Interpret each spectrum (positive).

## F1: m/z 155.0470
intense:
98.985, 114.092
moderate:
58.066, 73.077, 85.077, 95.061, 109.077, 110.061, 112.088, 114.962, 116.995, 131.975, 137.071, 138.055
Best ion formula, uncertain: C4H12O4P+. RT 22.6 min.

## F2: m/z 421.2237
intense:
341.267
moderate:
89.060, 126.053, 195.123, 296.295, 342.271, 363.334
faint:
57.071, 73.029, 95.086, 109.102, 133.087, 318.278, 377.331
Ion formula C18H38NaO7S+; adduct and structure open. RT 22.6 min.

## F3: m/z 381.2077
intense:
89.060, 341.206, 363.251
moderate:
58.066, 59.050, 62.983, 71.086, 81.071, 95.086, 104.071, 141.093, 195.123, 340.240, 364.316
Small ions: 104.071 C4H10NO2+, 95.086 C7H11+, 89.060 C4H9O2+, 81.071 C6H9+, 71.086 C5H11+, 59.050 C3H7O+. Commonly read as 89.060 (polyethylene glycol unit), though other structures fit. RT 22.8 min.

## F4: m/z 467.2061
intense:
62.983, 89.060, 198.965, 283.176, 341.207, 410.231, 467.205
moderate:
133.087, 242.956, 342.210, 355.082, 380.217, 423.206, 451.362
Small ions: 133.087 C6H13O3+, 89.060 C4H9O2+. Commonly read as 133.087 (polyethylene glycol unit), 89.060 (polyethylene glycol unit), though other structures fit. RT 22.8 min.

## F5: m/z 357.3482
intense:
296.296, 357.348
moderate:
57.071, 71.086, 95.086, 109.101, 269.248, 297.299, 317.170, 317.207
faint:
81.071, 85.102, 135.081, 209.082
Ion C21H45N2O2+, likely [M+H]+ of C21H44N2O2; structure open. RT 22.8 min.
Ranked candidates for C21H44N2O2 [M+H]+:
- 43% 3-(hexadecanoylamino)-N,N-dimethylpropan-1-amine oxide, CCCCCCCCCCCCCCCC(=O)NCCC[N+](C)(C)[O-]
- 3% N-[3-(2-hydroxyethylamino)propyl]hexadecanamide, CCCCCCCCCCCCCCCC(=O)NCCCNCCO
- 54% none of these
Peak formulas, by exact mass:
- 357.348 precursor
- 296.296 C19H38NO+ (loss of C2H7NO)
- 269.248 C17H33O2+ (loss of C4H12N2)
- 109.101 C8H13+
- 95.086 C7H11+
- 71.086 C5H11+
- 57.071 C4H9+

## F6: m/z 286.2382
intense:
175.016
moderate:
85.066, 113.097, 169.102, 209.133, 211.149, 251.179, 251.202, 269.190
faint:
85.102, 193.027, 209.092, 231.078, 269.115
Best ion formula, uncertain: C16H32NO3+. Some main peaks are unassigned, so the spectrum may be mixed. RT 22.6 min.

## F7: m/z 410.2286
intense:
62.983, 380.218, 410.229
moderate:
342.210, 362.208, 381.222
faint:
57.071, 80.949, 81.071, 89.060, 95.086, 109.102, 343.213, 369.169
Precursor loses CH2O to 380.218. Small ions: 89.060 C4H9O2+. RT 22.8 min.

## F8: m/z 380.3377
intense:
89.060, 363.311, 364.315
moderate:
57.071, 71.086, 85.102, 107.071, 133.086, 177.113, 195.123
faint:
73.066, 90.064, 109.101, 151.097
Ion formula C20H46NO5+; adduct and structure open. RT 22.7 min.
Peak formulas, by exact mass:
- 195.123 C8H19O5+ (loss of C12H27N)
- 107.071 C4H11O3+
- 85.102 C6H13+
- 71.086 C5H11+
- 57.071 C4H9+

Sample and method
Source: Cyrtopodium glutiniferum
MS platform: Q Exactive Plus
Preparation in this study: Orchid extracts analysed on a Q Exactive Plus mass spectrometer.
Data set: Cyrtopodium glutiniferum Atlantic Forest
